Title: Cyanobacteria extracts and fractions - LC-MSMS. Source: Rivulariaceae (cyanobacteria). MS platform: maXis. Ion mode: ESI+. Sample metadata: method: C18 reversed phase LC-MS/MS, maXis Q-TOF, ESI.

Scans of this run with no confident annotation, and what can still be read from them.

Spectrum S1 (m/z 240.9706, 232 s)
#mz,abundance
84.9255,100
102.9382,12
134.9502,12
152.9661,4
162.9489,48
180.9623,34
Likely inorganic or metal-containing ion. (p = 0.80)

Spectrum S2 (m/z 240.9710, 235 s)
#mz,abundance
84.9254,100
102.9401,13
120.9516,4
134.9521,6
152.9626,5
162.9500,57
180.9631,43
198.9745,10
Likely inorganic or metal-containing ion. (p = 0.80)

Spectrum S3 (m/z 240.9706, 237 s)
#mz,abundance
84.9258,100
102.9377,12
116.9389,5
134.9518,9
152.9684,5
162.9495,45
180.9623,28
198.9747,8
Likely inorganic or metal-containing ion. (p = 0.80)

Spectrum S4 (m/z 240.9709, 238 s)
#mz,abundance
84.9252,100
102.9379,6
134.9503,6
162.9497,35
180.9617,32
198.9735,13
Likely inorganic or metal-containing ion. (p = 0.80)

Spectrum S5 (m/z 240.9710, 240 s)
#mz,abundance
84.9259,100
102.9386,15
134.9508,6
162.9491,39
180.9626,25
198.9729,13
Likely inorganic or metal-containing ion. (p = 0.80)

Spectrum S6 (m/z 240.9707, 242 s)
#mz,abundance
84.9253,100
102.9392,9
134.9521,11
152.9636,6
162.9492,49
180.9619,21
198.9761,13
Likely inorganic or metal-containing ion. (p = 0.80)

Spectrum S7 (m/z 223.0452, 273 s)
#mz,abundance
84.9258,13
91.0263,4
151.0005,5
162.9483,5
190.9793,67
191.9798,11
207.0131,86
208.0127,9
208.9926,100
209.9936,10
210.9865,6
Likely inorganic or metal-containing ion. A better scan would help confirm this. (p = 0.74)

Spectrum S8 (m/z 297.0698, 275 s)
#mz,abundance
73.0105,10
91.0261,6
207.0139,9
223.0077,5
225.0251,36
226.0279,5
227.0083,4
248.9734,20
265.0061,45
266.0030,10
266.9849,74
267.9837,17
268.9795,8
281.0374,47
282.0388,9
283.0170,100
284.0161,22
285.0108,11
Likely metal adduct ion. (p = 0.70)

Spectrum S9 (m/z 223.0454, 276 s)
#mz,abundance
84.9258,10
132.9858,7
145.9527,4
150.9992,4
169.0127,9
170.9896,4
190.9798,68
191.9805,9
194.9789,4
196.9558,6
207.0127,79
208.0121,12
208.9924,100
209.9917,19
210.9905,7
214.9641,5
Likely inorganic or metal-containing ion. A better scan would help confirm this. (p = 0.76)

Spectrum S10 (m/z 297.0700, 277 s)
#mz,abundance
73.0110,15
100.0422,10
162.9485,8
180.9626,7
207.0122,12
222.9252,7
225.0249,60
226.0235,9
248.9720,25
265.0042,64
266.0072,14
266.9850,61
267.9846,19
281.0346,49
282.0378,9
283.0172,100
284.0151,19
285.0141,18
Likely metal adduct ion. (p = 0.70)

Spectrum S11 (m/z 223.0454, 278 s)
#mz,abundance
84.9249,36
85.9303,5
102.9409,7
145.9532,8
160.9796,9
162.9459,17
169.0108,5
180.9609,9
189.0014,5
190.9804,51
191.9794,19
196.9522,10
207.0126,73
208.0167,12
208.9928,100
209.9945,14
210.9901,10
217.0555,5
Likely inorganic or metal-containing ion. A better scan would help confirm this. (p = 0.77)

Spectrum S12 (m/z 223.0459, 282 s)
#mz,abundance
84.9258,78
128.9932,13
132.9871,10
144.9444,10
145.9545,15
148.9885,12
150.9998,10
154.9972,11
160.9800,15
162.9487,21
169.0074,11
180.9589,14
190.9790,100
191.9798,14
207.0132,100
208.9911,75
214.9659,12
Likely inorganic or metal-containing ion. A better scan would help confirm this. (p = 0.74)

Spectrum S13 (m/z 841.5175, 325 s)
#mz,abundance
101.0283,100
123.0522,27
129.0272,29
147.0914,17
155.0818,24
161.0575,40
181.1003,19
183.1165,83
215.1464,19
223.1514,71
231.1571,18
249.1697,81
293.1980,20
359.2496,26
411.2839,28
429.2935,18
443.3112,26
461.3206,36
No confident match or formula.

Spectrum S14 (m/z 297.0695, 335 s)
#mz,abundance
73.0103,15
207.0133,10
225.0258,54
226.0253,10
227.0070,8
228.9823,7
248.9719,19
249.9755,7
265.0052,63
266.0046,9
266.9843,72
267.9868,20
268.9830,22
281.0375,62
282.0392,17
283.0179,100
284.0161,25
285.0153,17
Likely metal adduct ion. (p = 0.70)

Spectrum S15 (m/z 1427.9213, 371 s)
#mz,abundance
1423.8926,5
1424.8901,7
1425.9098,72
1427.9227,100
Ion formula C78H132NaO21+; adduct and structure open. Another ion of the same compound would help confirm this.

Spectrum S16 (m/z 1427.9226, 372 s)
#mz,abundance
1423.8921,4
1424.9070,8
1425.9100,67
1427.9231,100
Ion formula C78H132NaO21+; adduct and structure open. Another ion of the same compound would help confirm this.

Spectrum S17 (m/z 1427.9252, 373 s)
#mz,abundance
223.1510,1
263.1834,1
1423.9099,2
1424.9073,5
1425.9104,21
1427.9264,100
Ion formula C78H132NaO21+; adduct and structure open. Another ion of the same compound would help confirm this.

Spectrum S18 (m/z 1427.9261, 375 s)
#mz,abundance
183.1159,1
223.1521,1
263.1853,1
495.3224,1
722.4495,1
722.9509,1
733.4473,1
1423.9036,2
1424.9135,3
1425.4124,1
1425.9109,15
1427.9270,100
Ion formula C78H132NaO21+; adduct and structure open. Another ion of the same compound would help confirm this.

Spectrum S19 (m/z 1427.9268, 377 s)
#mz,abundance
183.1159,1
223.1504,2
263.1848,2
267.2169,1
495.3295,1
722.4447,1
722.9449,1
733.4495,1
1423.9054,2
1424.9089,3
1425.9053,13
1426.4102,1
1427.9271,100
Ion formula C78H132NaO21+; adduct and structure open. Another ion of the same compound would help confirm this.

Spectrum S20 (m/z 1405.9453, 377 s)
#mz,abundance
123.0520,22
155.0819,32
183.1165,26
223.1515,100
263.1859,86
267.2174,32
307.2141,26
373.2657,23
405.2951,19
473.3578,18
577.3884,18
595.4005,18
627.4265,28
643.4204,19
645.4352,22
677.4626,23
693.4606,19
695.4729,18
Likely formula C78H132O21 ([M+H]+, ion C78H133O21+). Some main peaks are unassigned, so the spectrum may be mixed.

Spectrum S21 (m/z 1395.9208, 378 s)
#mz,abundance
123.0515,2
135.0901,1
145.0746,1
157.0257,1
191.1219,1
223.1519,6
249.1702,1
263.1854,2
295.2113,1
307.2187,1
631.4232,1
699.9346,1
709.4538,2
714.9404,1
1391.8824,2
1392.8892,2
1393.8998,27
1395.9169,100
Ion formula C74H132NaO22+; adduct and structure open. Another ion of the same compound would help confirm this.

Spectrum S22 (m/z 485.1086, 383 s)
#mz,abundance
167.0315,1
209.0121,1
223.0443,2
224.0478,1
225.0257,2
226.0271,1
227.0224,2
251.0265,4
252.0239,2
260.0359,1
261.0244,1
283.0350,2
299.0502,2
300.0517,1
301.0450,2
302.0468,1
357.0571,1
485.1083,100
Tentative composition C22H22NaO11+. A better scan would help confirm this. (p = 0.75).
Fragment ions: 167.0315 C6H8NaO4+; 223.0443 C7H11O8+; 225.0257 C6H9O9+; 261.0244 C9H9O9+; 299.0502 C14H12NaO6+ (loss of C8H10O5); 301.0450 C17H10NaO4+ (loss of C5H12O7); 485.1083 C22H22NaO11+ (precursor)

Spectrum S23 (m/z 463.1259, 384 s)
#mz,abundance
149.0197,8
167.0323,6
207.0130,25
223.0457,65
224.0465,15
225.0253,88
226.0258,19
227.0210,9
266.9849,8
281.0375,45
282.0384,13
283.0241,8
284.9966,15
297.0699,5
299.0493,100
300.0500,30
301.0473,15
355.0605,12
Tentative composition C22H23O11+. Another ion of the same compound would help confirm this.

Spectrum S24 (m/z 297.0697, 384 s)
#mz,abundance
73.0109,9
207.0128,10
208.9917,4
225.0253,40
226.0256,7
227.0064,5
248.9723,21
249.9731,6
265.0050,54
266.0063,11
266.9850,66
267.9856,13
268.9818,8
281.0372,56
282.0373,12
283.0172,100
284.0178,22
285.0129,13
Likely metal adduct ion. (p = 0.70)

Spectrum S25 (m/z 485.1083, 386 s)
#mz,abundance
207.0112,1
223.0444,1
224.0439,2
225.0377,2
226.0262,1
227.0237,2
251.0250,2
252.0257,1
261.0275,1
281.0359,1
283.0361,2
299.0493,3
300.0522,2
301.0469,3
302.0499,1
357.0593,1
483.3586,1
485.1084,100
Tentative composition C22H22NaO11+. A better scan would help confirm this. (p = 0.74).
Fragment ions: 207.0112 C4H8NaO8+; 223.0444 C7H11O8+; 485.1084 C22H22NaO11+ (precursor)
